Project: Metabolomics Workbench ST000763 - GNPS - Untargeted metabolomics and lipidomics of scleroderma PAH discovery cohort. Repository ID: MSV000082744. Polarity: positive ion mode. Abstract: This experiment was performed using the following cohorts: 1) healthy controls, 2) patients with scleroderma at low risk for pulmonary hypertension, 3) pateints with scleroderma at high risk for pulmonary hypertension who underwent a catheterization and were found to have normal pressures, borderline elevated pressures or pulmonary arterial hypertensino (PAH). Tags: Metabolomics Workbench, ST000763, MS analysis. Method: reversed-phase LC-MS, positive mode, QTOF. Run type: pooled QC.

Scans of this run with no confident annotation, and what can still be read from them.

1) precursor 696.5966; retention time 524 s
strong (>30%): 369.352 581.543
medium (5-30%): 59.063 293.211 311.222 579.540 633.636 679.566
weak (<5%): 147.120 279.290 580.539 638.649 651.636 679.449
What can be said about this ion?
Tentative composition C45H78NO4+. A better scan would help confirm this.
Peak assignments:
- 679.566 C45H75O4+ (NH3 lost)
- 369.352 C27H45+
- 311.222 C18H31O4+
- 293.211 C18H29O3+

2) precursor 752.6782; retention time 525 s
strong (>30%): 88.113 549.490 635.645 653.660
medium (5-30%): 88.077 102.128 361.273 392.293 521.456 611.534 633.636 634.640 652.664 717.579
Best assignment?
Tentative composition C46H90NO6+. A better scan would help confirm this.
Peak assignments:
- 652.664 C42H86NO3+ (C4H4O3 lost)
- 549.490 C35H65O4+
- 521.456 C33H61O4+
- 392.293 C24H40O4+•

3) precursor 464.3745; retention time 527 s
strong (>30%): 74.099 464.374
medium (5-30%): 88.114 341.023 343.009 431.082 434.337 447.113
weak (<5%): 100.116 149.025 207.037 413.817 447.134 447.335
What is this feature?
Tentative composition C28H50NO4+. A better scan would help confirm this.

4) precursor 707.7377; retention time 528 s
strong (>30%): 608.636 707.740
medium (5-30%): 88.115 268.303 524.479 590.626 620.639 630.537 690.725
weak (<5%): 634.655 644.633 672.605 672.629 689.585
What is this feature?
Tentative formulas, best first: C46H95N2O2+ 0.26. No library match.

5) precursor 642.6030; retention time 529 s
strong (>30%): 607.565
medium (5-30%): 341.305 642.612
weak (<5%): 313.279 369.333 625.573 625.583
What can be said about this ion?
Tentative composition C39H80NO5+.
Peak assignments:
- 642.612 C39H80NO5+ (precursor)
- 607.565 C39H75O4+ (H2O + NH3 lost)
- 341.305 C21H41O3+

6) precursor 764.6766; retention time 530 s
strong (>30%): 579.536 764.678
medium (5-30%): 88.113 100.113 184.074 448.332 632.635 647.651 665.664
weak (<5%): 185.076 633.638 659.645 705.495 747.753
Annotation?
Small ions: 100.113 C6H14N+, 88.113 C5H14N+. Formula: undetermined. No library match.

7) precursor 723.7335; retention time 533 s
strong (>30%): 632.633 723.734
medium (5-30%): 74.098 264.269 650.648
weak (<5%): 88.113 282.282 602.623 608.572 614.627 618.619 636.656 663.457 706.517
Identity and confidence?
Tentative formulas, best first: C46H95N2O3+ 0.18. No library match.

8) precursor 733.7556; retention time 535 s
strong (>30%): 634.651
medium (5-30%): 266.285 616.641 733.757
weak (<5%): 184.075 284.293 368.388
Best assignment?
Tentative formulas, best first: C48H97N2O2+ 0.49. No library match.
